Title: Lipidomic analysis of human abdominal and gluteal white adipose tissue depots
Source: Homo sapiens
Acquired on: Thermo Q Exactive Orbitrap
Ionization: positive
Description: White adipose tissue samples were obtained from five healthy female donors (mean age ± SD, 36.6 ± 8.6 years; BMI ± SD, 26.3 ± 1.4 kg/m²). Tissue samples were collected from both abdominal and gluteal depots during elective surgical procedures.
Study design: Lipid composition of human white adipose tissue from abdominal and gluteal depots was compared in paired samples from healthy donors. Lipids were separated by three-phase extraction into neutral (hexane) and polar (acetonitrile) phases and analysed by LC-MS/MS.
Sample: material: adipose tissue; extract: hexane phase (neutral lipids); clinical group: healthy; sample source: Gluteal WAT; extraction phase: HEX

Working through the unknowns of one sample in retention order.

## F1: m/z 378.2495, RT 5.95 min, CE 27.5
57.0708 7 = C4H9+ (*CCCC) | 96.9620 10 | 96.9655 10 | 129.0187 88 = C5H5O4+ | 157.0137 7 = C6H5O5+ | 164.9211 11 | 185.0813 100 = C9H13O4+ | 224.8766 6 | 245.1387 13 = C12H21O5+ (*C(O)(CC(=O)OCCCC)C(=O)OCCCC) | 378.2439 6
[M+NH4]+ of C18H32O7, probably Tributyl citrate, CCCCOC(=O)CC(O)(CC(=O)OCCCC)C(=O)OCCCC. Likely class: Carboxylic acids and derivatives. (p = 0.73).
Ranked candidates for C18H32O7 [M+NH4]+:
  Tributyl citrate, CCCCOC(=O)CC(O)(CC(=O)OCCCC)C(=O)OCCCC (73%)
  tris(2-methylpropyl) 2-hydroxypropane-1,2,3-tricarboxylate, CC(C)COC(=O)CC(O)(CC(=O)OCC(C)C)C(=O)OCC(C)C (5%)
  dibutyl 2-(1-butylperoxyethenyl)-2-hydroxybutanedioate, C=C(OOCCCC)C(O)(CC(=O)OCCCC)C(=O)OCCCC (3%)
  other (19%)

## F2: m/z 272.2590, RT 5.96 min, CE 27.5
57.0708 4 = C4H9+ | 58.0660 8 = C3H8N+ | 71.0863 3 = C5H11+ | 85.1019 2 = C6H13+ | 90.0557 1 | 90.9773 2 | 95.0862 1 = C7H11+ | 96.9637 1 | 104.0712 23 = C4H10NO2+ | 272.2591 100 = C16H34NO2+ (precursor)
[M+H]+ of C16H33NO2; a weak lead is 2-(Dodecyldimethylammonio)acetate, CCCCCCCCCCCC[N+](C)(C)CC(=O)[O-] or something close to it. Likely class: Carboxylic acids and derivatives. (p = 0.70).
Ranked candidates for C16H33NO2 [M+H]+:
  2-(Dodecyldimethylammonio)acetate, CCCCCCCCCCCC[N+](C)(C)CC(=O)[O-] (70%)
  other (30%)

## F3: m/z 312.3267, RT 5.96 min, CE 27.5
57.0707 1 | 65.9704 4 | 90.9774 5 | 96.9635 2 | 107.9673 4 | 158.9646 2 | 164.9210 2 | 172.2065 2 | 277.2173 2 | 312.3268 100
Tentative composition C20H42NO+. The call may need more than this one scan. The spectrum may be mixed.

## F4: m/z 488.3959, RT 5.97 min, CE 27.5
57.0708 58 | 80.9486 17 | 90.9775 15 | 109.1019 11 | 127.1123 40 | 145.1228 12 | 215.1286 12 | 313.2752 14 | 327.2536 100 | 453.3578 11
The ion is C27H54NO6+.

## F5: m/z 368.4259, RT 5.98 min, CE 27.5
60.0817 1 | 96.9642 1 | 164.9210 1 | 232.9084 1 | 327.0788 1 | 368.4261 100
Tentative composition C25H54N+.

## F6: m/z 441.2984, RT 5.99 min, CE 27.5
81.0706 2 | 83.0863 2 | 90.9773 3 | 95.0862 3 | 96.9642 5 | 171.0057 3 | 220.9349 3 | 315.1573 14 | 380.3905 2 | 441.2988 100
The ion is C26H42NaO4+.

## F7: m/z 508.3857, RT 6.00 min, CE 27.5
83.0863 14 = C6H11+ | 89.0604 52 = C4H9O2+ | 95.0862 15 = C7H11+ | 107.0862 20 = C8H11+ | 121.1017 20 | 133.0863 52 = C6H13O3+ | 135.1172 100 | 191.1799 30 = C14H23+ | 195.1232 21 = C8H19O5+ | 239.1494 19 = C10H23O6+
C26H54NO8+; most likely C26H50O8 as [M+NH4]+. No structure assigned. (p = 0.78)

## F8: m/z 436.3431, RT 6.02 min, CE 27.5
57.0708 16 = C4H9+ | 65.9400 7 | 71.0863 26 = C5H11+ | 89.0604 5 | 149.0237 100 = C8H5O3+ | 164.9208 6 | 167.0343 32 = C8H7O4+ | 191.0707 20 = C11H11O3+ | 209.0814 26 = C11H13O4+ | 232.9083 5
[M+NH4]+ of C26H42O4; a weak lead is Diisononyl phthalate, CC(C)CCCCCCOC(=O)c1ccccc1C(=O)OCCCCCCC(C)C or something close to it. Likely class: Benzene and substituted derivatives. (p = 0.68).
Ranked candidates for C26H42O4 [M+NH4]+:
  Diisononyl phthalate, CC(C)CCCCCCOC(=O)c1ccccc1C(=O)OCCCCCCC(C)C (27%)
  3-O-pentadecyl 1-O-propyl benzene-1,3-dicarboxylate, CCCCCCCCCCCCCCCOC(=O)c1cccc(C(=O)OCCC)c1 (3%)
  Dinonyl phthalate, CCCCCCCCCOC(=O)c1ccccc1C(=O)OCCCCCCCCC (3%)
  Octyl decyl phthalate, CCCCCCCCCCOC(=O)c1ccccc1C(=O)OCCCCCCCC (3%)
  other (64%)

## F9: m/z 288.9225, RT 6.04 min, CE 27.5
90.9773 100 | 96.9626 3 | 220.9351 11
Likely inorganic or metal-containing ion. (p = 0.80)

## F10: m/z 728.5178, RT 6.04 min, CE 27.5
57.0708 20 = C4H9+ | 71.0864 27 = C5H11+ | 85.1019 19 = C6H13+ | 89.0604 100 = C4H9O2+ | 107.0861 16 = C8H11+ | 121.1017 19 | 133.0863 86 = C6H13O3+ | 135.1172 65 | 149.1176 21 | 177.1125 19 = C8H17O4+
Tentative composition C36H74NO13+. The call may need more than this one scan. (p = 0.81).
Ranked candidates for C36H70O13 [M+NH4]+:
  CCCCCCCCCC(=O)OCCOCCOCCOCCOCCOCCOCCOCCOCCOCCOC(=O)CCCCC (12%)
  CCCCC(CC)C(=O)OCCOCCOCCOCCOCCOCCOCCOCCOCCOCCOC(=O)C(CC)CCCC (8%)
  CCCCCCCC(=O)OCCOCCOCCOCCOCCOCCOCCOCCOCCOCCOC(=O)C(CC)CCCC (4%)
  other (76%)

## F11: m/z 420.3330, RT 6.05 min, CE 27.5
57.0708 53 = C4H9+ | 71.0864 100 = C5H11+ | 72.0897 26 | 85.1019 60 = C6H13+ | 89.0603 34 | 90.9773 24 | 135.1172 79 | 149.0237 39 | 164.9208 26 | 195.1232 53 = C8H19O5+
[M+NH4]+ of C22H42O6; best candidate, uncertain: Triethylene glycol bis(2-ethylhexanoate), CCCCC(CC)C(=O)OCCOCCOCCOC(=O)C(CC)CCCC. The call may need more than this one scan. (p = 0.60) The spectrum may be mixed.
Ranked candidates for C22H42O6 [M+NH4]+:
  Triethylene glycol bis(2-ethylhexanoate), CCCCC(CC)C(=O)OCCOCCOCCOC(=O)C(CC)CCCC (60%)
  other (40%)

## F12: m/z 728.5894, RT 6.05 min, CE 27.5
57.0708 20 = C4H9+ | 71.0863 21 = C5H11+ | 83.0863 15 = C6H11+ | 85.1019 17 = C6H13+ | 89.0604 100 | 121.1016 14 | 133.0863 84 | 135.1172 69 | 149.1176 20 | 177.1126 21
C38H82NO11+; most likely C38H78O11 as [M+NH4]+. No structure assigned. Likely class: Organooxygen compounds. (p = 0.88) The spectrum may be mixed.
Ranked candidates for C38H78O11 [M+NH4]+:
  CCCCCCCCCCCCCCCCCCOCCOCCOCCOCCOCCOCCOCCOCCOCCOCCO (52%)
  other (48%)

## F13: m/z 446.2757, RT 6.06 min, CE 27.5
83.0863 62 = C6H11+ | 96.9651 26 | 101.0603 31 = C5H9O2+ | 111.0446 60 = C6H7O2+ | 129.0551 100 = C6H9O3+ | 147.0655 77 = C6H11O4+ | 183.1017 30 = C10H15O3+ | 201.1127 58 = C10H17O4+ | 211.1334 66 = C12H19O3+ | 229.1438 78 = C12H21O4+
C22H40NO8+; most likely C22H36O8 as [M+NH4]+. No structure assigned. (p = 0.90).
Ranked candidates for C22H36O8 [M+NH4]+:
  O=C1CCCCC(=O)OCCCCOC(=O)CCCCC(=O)OCCCCCCO1 (in silico) (9%)
  CC1(C)COC(=O)CCCCC(=O)OCC(C)(C)COC(=O)CCCCC(=O)OC1 (4%)
  O=C1CCCCCCC(=O)OCCCCOC(=O)CCCCC(=O)OCCCCO1 (in silico) (3%)
  other (84%)

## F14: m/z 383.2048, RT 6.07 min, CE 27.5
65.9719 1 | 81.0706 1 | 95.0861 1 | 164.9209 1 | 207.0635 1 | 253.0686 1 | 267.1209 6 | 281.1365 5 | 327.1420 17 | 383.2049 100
The ion is C18H32NaO7+.

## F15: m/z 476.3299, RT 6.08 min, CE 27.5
57.0706 4 = C4H9+ | 89.0604 9 | 96.9632 5 | 133.0863 6 | 291.1152 22 = C16H20O3P+ | 306.8527 5 | 347.1779 100 = C20H28O3P+ | 403.2406 22 = C24H36O3P+ (C4H11N lost) | 407.2357 30 | 463.2986 11
[M+NH4]+ of C28H43O3P; best candidate, uncertain: bis(2,4-ditert-butylphenyl) hydrogen phosphite, CC(C)(C)c1ccc(OP(O)Oc2ccc(C(C)(C)C)cc2C(C)(C)C)c(C(C)(C)C)c1. Likely class: Benzene and substituted derivatives. (p = 0.56).
Ranked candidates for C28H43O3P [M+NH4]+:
  bis(2,4-ditert-butylphenyl) hydrogen phosphite, CC(C)(C)c1ccc(OP(O)Oc2ccc(C(C)(C)C)cc2C(C)(C)C)c(C(C)(C)C)c1 (56%)
  other (44%)

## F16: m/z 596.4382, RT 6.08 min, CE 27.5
83.0863 19 = C6H11+ | 89.0604 81 = C4H9O2+ | 107.0861 16 = C8H11+ | 121.1017 21 | 133.0864 82 = C6H13O3+ | 135.1172 100 | 149.1177 19 | 177.1126 19 = C8H17O4+ | 191.1799 23 = C14H23+ | 239.1493 14 = C10H23O6+
Tentative composition C30H62NO10+. (p = 0.52)

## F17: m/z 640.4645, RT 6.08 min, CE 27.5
71.0864 16 = C5H11+ | 83.0863 19 = C6H11+ | 89.0604 89 = C4H9O2+ | 107.0861 18 = C8H11+ | 121.1017 24 | 133.0864 86 = C6H13O3+ | 135.1172 100 | 149.1176 19 | 177.1125 22 = C8H17O4+ | 191.1799 22 = C14H23+
Tentative composition C32H66NO11+. The call may need more than this one scan. (p = 0.79)

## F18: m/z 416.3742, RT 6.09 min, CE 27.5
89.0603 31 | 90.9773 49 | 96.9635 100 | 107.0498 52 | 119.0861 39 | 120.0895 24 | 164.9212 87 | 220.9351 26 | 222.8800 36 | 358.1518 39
Tentative composition C24H50NO4+. Some main peaks are unassigned, so the spectrum may be mixed.

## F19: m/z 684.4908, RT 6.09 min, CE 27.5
57.0708 22 = C4H9+ | 71.0864 20 = C5H11+ | 83.0863 18 = C6H11+ | 85.1019 17 = C6H13+ | 89.0604 100 = C4H9O2+ | 133.0863 90 = C6H13O3+ | 135.1172 83 | 149.1176 19 | 177.1127 25 = C8H17O4+ | 191.1799 19 = C14H23+
Tentative composition C34H70NO12+. (p = 0.70).
Ranked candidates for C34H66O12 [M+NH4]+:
  CC(C)CC(C)(C#CC(C)(CC(C)C)OCCOCCOCCOCCOCCO)OCCOCCOCCOCCOCCO (35%)
  other (65%)

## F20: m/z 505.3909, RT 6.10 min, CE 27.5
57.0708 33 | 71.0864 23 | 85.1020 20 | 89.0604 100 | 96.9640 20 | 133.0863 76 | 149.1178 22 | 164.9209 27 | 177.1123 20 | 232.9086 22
Low-mass fragments fit 133.0863 C6H13O3+, 89.0604 C4H9O2+, 85.1020 C6H13+, 71.0864 C5H11+.

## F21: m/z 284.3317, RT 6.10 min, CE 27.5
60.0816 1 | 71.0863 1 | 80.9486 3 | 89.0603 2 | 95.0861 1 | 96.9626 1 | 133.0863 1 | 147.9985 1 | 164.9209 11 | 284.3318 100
Tentative composition C19H42N+. The call may need more than this one scan. The spectrum may be mixed.

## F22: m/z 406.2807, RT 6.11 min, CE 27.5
57.0708 12 = C4H9+ | 71.0863 8 = C5H11+ | 96.9638 28 | 129.0187 77 = C5H5O4+ | 164.9209 10 | 185.0814 100 = C9H13O4+ | 212.1189 18 | 222.8804 8 | 245.1391 18 = C12H21O5+ | 259.1546 9 = C13H23O5+
[M+NH4]+ of C20H36O7; a weak lead is CCCCCCOC(=O)C(O)(CC(=O)OCCCC)CC(=O)OCCCC or something close to it. Likely class: Carboxylic acids and derivatives. (p = 0.52).
Ranked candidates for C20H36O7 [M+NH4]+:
  CCCCCCOC(=O)C(O)(CC(=O)OCCCC)CC(=O)OCCCC (41%)
  CCCCCCOC(=O)CC(O)(CC(=O)OCCCC)C(=O)OCCCC (in silico) (7%)
  other (52%)

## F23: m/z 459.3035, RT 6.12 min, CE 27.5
57.0707 10 = C4H9+ | 65.9181 4 | 235.0525 20 = C12H12O3P+ | 291.1151 69 = C16H20O3P+ | 347.1779 100 = C20H28O3P+ | 351.1728 17 | 403.2406 5 = C24H36O3P+ (C4H8 lost) | 407.2357 36
[M+H]+ of C28H43O3P; best candidate, uncertain: bis(2,4-ditert-butylphenyl) hydrogen phosphite, CC(C)(C)c1ccc(OP(O)Oc2ccc(C(C)(C)C)cc2C(C)(C)C)c(C(C)(C)C)c1. Likely class: Benzene and substituted derivatives. (p = 0.60).
Ranked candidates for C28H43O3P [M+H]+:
  bis(2,4-ditert-butylphenyl) hydrogen phosphite, CC(C)(C)c1ccc(OP(O)Oc2ccc(C(C)(C)C)cc2C(C)(C)C)c(C(C)(C)C)c1 (60%)
  other (40%)

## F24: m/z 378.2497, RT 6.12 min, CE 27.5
89.0605 7 = C4H9O2+ | 96.9630 6 | 129.0187 79 = C5H5O4+ | 157.0136 9 = C6H5O5+ | 164.9211 10 | 185.0813 100 = C9H13O4+ | 203.0923 4 | 224.8766 5 | 245.1388 16 = C12H21O5+ (*C(O)(CC(=O)OCCCC)C(=O)OCCCC)
[M+NH4]+ of C18H32O7, probably Tributyl citrate, CCCCOC(=O)CC(O)(CC(=O)OCCCC)C(=O)OCCCC. Likely class: Carboxylic acids and derivatives. (p = 0.73).
Ranked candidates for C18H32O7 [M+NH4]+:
  Tributyl citrate, CCCCOC(=O)CC(O)(CC(=O)OCCCC)C(=O)OCCCC (73%)
  tris(2-methylpropyl) 2-hydroxypropane-1,2,3-tricarboxylate, CC(C)COC(=O)CC(O)(CC(=O)OCC(C)C)C(=O)OCC(C)C (5%)
  dibutyl 2-(1-butylperoxyethenyl)-2-hydroxybutanedioate, C=C(OOCCCC)C(O)(CC(=O)OCCCC)C(=O)OCCCC (3%)
  other (19%)

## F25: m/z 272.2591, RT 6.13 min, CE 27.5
57.0708 4 = C4H9+ | 58.0660 8 = C3H8N+ | 71.0864 2 = C5H11+ | 85.1020 2 = C6H13+ | 90.0556 1 = C3H8NO2+ | 90.9775 2 | 95.0862 1 = C7H11+ | 96.9634 1 | 104.0712 19 = C4H10NO2+ | 272.2591 100 = C16H34NO2+ (precursor)
[M+H]+ of C16H33NO2; a weak lead is 2-(Dodecyldimethylammonio)acetate, CCCCCCCCCCCC[N+](C)(C)CC(=O)[O-] or something close to it. Likely class: Carboxylic acids and derivatives. (p = 0.69).
Ranked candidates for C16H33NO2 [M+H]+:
  2-(Dodecyldimethylammonio)acetate, CCCCCCCCCCCC[N+](C)(C)CC(=O)[O-] (69%)
  other (31%)

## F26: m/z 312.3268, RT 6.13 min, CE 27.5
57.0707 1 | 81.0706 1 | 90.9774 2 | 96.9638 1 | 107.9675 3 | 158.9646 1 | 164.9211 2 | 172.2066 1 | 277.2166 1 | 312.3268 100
Tentative composition C20H42NO+. The call may need more than this one scan. The spectrum may be mixed.

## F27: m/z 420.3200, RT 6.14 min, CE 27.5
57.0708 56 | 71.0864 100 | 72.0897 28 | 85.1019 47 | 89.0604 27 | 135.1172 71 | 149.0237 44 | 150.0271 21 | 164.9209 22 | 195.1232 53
[M+H]+ of C26H42O4; a weak lead is Diisononyl phthalate, CC(C)CCCCCCOC(=O)c1ccccc1C(=O)OCCCCCCC(C)C or something close to it. Likely class: Benzene and substituted derivatives. What was isolated is the M+1 isotope of that ion. (p = 0.52) The spectrum may be mixed.

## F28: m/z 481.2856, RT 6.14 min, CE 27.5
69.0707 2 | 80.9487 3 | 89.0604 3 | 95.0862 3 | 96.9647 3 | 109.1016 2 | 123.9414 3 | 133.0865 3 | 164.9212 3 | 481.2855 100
Tentative composition C28H43NaO3P+. Another ion of the same compound would help confirm this.

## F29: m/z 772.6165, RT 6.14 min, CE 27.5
57.0708 26 = C4H9+ | 71.0864 26 = C5H11+ | 83.0863 11 = C6H11+ | 85.1019 16 = C6H13+ | 87.0448 15 = C4H7O2+ | 89.0604 100 = C4H9O2+ | 133.0863 79 = C6H13O3+ | 135.1172 51 | 149.1177 20 | 177.1126 17 = C8H17O4+
[M+NH4]+ of C40H82O12; a weak lead is CCCCCCCCCCCCCCCCCCOCCOCCOCCOCCOCCOCCOCCOCCOCCOCCOCCO or something close to it. (p = 0.52).
Ranked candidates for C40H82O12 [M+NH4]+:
  CCCCCCCCCCCCCCCCCCOCCOCCOCCOCCOCCOCCOCCOCCOCCOCCOCCO (41%)
  CCCCCCCCCCCCCCOCC(C)OCC(C)OCC(C)OCC(C)OCCOCCOCCOCCOCCOCCOCCO (in silico) (4%)
  other (55%)

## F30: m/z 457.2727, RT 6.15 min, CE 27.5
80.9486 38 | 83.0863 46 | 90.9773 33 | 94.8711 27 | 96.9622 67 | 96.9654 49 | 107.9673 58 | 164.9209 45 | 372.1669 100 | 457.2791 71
Low-mass fragments fit 83.0863 C6H11+.
